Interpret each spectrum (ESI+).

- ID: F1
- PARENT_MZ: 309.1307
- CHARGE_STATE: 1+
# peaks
58.0658 (253)
59.0498 (380) [C3H7O+]
91.0544 (55) [C7H7+]
103.0544 (444) [C8H7+]
117.0912 (63) [C6H13O2+]
131.0490 (433) [C9H7O+]
191.0849 (35)
209.0956 (1000)
210.0995 (63)
238.0861 (63)
309.1299 (675) [precursor]
Interpretation: Ion formula probably C14H22NaO6+. A better scan would help confirm this. Estimated probability 0.81. RT = 2.5 min

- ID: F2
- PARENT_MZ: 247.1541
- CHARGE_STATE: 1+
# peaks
55.0548 (45) [C4H7+]
67.0547 (43) [C5H7+]
69.0704 (712) [C5H9+]
70.0739 (35)
73.0654 (124) [C4H9O+]
81.0702 (55) [C6H9+]
93.0701 (40) [C7H9+]
95.0857 (49) [C7H11+]
97.0650 (103) [C6H9O+]
107.0607 (35)
107.0855 (41) [C8H11+]
115.0754 (787) [C6H11O2+]
116.0786 (67)
119.0852 (34)
124.0868 (1000)
125.0907 (69)
148.0863 (51)
201.9321 (42)
Interpretation: Ion formula probably C12H23O5+. Another ion of the same compound would help confirm this. Estimated probability 0.76. RT = 2.5 min

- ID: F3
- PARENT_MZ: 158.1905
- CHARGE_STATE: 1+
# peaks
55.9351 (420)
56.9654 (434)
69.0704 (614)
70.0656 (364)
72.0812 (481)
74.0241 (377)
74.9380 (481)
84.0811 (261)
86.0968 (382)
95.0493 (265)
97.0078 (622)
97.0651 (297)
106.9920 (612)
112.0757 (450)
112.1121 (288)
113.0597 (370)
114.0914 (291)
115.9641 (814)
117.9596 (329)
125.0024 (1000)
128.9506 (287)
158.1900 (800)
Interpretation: Ion formula probably C10H24N+. Much of the strong signal is not assigned to this ion. RT = 2.5 min

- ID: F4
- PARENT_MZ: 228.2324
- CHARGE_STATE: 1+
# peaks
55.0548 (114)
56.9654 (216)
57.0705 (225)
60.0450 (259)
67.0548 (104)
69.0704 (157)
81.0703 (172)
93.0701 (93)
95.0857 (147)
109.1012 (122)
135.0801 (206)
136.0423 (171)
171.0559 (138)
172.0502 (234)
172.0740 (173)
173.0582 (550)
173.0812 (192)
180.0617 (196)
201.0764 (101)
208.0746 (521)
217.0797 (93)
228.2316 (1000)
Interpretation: The ion is C14H30NO+. A better scan would help confirm this. Much of the strong signal is not assigned to this ion. RT = 2.5 min

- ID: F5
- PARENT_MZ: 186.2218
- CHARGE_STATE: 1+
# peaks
55.0549 (14) [C4H7+]
57.0705 (41) [C4H9+]
69.0704 (14) [C5H9+]
71.0861 (22) [C5H11+]
72.0812 (22) [C4H10N+]
74.0969 (164) [C4H12N+]
79.0545 (11)
81.0703 (20)
83.0859 (13) [C6H11+]
84.0448 (12)
84.9600 (69)
88.0218 (15)
95.0161 (13)
95.0856 (12)
107.0859 (14)
114.9563 (22)
115.9641 (12)
116.9720 (28)
117.9799 (17)
142.1224 (12)
143.9963 (11)
186.2213 (1000) [precursor]
Interpretation: Ion formula probably C12H28N+. Estimated probability 0.58. RT = 2.5 min

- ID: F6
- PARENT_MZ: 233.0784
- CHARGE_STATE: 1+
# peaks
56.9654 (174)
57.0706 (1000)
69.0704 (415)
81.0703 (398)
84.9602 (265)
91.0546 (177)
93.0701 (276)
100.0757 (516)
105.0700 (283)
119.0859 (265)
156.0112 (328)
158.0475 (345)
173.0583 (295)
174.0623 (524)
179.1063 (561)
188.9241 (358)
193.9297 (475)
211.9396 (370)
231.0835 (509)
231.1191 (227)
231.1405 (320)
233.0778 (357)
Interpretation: Ion formula probably C11H14NaO4+. RT = 2.5 min

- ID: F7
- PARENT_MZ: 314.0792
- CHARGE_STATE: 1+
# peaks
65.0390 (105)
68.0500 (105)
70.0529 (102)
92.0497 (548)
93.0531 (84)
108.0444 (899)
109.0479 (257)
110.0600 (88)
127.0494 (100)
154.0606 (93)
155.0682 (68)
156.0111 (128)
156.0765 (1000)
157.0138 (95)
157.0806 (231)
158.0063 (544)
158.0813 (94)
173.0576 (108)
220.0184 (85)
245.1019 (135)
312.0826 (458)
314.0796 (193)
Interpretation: By mass alone: 157.0138 C6H5O5+, 156.0765 C6H10N3O2+, 154.0606 C6H8N3O2+, 110.0600 C6H8NO+, 108.0444 C6H6NO+, 92.0497 C6H6N+, 68.0500 C4H6N+, 65.0390 C5H5+. No formula scored well. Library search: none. RT = 2.5 min

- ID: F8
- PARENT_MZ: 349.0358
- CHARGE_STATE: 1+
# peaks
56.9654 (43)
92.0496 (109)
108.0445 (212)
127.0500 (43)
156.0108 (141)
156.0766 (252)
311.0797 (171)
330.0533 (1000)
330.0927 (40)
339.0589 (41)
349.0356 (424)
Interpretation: Ion formula probably C12H14KN4O4S+. Much of the strong signal is not assigned to this ion. RT = 2.5 min

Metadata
Acquired on: Q Exactive Plus
This injection: method: C8 column, positive mode, Q Exactive Plus; run type: pooled QC
Study: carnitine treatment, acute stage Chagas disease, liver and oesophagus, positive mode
